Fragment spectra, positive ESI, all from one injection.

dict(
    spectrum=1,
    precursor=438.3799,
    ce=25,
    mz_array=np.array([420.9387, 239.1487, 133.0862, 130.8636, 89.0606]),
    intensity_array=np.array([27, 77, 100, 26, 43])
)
Likely formula C23H48O6 ([M+NH4]+, ion C23H52NO6+). A better scan would help confirm this. Elutes at 12.3 min.
Chance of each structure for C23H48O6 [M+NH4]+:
- 2-[2-[2-[2-(2-tridecoxyethoxy)ethoxy]ethoxy]ethoxy]ethanol, CCCCCCCCCCCCCOCCOCCOCCOCCOCCO: 17%
- something else: 83%

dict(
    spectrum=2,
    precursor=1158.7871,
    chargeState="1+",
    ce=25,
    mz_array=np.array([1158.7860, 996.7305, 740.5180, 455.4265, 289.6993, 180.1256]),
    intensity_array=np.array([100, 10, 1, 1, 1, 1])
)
Ion formula probably C60H113NNaO18+. Elutes at 12.3 min.
Chance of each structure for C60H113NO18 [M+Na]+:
- CCCCCCCCCCCCCC=CC(O)C(COC1OC(CO)C(O)C(OC2OC(CO)C(O)C(O)C2O)C1OC1OC(CO)C(O)C(O)C1O)NC(=O)CCCCCCCCCCCCCCCCCCCCCCC: 35%
- CCCCCCCCCCCCCC=CC(O)C(COC1OC(CO)C(OC2OC(CO)C(OC3OC(CO)C(O)C(O)C3O)C(O)C2O)C(O)C1O)NC(=O)CCCCCCCCCCCCCCCCCCCCCCC: 5%
- CCCCCCCCCCCCCC=CC(O)C(COC1OC(COC2OC(CO)C(OC3OC(CO)C(O)C(O)C3O)C(O)C2O)C(O)C(O)C1O)NC(=O)CCCCCCCCCCCCCCCCCCCCCCC: 3%
- iGb3Cer d18:1/24:0, CCCCCCCCCCCCCC=CC(O)C(COC1OC(CO)C(OC2OC(CO)C(O)C(OC3OC(CO)C(O)C(O)C3O)C2O)C(O)C1O)NC(=O)CCCCCCCCCCCCCCCCCCCCCCC: 3%
- something else: 54%
Fragment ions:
- 740.5180: C37H74NO13+
- 1158.7860: C60H113NNaO18+ precursor

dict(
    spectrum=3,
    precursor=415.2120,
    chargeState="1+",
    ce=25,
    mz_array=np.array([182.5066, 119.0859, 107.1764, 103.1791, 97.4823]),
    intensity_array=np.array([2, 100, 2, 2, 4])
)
Ion formula probably C24H31O6+. A better scan would help confirm this. Elutes at 12.3 min.
Chance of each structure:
- Schizandrin, COc1cc2c(c(OC)c1OC)-c1c(cc(OC)c(OC)c1OC)CC(C)(O)C(C)C2 as [M+H-H2O]+: 28%
- Dimethyldibenzylidene sorbitol, Cc1ccc(C2OC3COC(c4ccc(C)c(C)c4)OC3C(C(O)CO)O2)cc1C as [M+H]+: 7%
- CCc1ccc(C2OC3COC(c4ccc(CC)cc4)OC3C(C(O)CO)O2)cc1 as [M+H]+: 3%
- something else: 62%
Fragment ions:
- 119.0859: C9H11+

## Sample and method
Species: Homo sapiens
MS platform: Thermo Q Exactive Orbitrap
This injection: blank or medium control
Sample metadata: extract: methanol-chloroform lipid extraction; medium: DMEM with 10% fetal bovine serum; genotype: control shRNA (shNC); method: positive ion mode; material: renal cancer cells; strain: RCC4
Project: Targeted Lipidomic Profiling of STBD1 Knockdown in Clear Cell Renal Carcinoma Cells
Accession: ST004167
